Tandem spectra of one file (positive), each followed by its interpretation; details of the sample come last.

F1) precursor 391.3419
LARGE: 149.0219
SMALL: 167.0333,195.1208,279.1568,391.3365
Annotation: Best ion formula, uncertain: C22H47O5+. Another ion of the same compound would help confirm this. Elutes at 2.6 min.

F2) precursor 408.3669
LARGE: 195.1220 [C8H19O5+],391.3435,408.3714 [C22H50NO5+ (precursor)]
SMALL: 89.0595,133.0857,149.0222,177.1126
Annotation: Tentatively 2-[2-[2-(2-tetradecoxyethoxy)ethoxy]ethoxy]ethanol, CCCCCCCCCCCCCCOCCOCCOCCOCCO or a related isomer (C22H46O5, [M+NH4]+). Elutes at 2.6 min.
Ranked candidates for C22H46O5 [M+NH4]+: 2-[2-[2-(2-tetradecoxyethoxy)ethoxy]ethoxy]ethanol, CCCCCCCCCCCCCCOCCOCCOCCOCCO: 51%; other: 49%

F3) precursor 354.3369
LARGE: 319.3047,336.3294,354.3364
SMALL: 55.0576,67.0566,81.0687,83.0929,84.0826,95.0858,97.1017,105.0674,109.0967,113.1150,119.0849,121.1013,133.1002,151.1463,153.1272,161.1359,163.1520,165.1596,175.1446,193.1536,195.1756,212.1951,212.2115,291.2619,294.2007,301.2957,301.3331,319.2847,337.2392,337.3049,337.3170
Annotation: The ion is C22H44NO2+. Elutes at 2.6 min.

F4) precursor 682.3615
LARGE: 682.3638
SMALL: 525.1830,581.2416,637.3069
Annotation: Ranked ion formulas (unconfirmed): C31H56NO15+ (94% of fragment height). Elutes at 2.6 min.

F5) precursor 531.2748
LARGE: 119.0848 [C9H11+],531.2715 [C33H39O6+ (precursor)]
SMALL: 133.0634,235.1475 [C18H19+],243.1015 [C15H15O3+],263.1248,307.1170 [C16H19O6+],397.2004 [C24H29O5+],411.1782 [C24H27O6+]
Annotation: Best ion formula, uncertain: C33H39O6+. Another ion of the same compound would help confirm this. Elutes at 2.6 min.

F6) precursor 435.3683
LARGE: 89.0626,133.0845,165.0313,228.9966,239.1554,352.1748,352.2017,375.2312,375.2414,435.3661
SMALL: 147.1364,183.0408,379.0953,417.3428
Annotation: The ion is C24H51O6+. Another ion of the same compound would help confirm this. Elutes at 2.5 min.

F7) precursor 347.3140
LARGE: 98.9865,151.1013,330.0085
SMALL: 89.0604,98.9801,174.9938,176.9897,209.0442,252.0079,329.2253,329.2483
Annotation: Best ion formula, uncertain: C20H43O4+. Another ion of the same compound would help confirm this. Much of the strong signal is not assigned to this ion. Elutes at 2.7 min.

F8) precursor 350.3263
LARGE: 89.0599,151.0956 [C6H15O4+],333.3001 [C19H41O4+],350.3281 [C19H44NO4+ (precursor)]
SMALL: 133.0854
Annotation: Tentatively 2-[2-(2-tridecoxyethoxy)ethoxy]ethanol, CCCCCCCCCCCCCOCCOCCOCCO or a related isomer (C19H40O4, [M+NH4]+). Likely class: Organooxygen compounds. Elutes at 2.3 min.
Ranked candidates for C19H40O4 [M+NH4]+: 2-[2-(2-tridecoxyethoxy)ethoxy]ethanol, CCCCCCCCCCCCCOCCOCCOCCO: 51%; other: 49%

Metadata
Source given for the study: Homo sapiens
Project: Metabolomics Workbench ST000708 - GNPS - Metabolic effects of weight reduction of very low energy diet vs dietary counseling
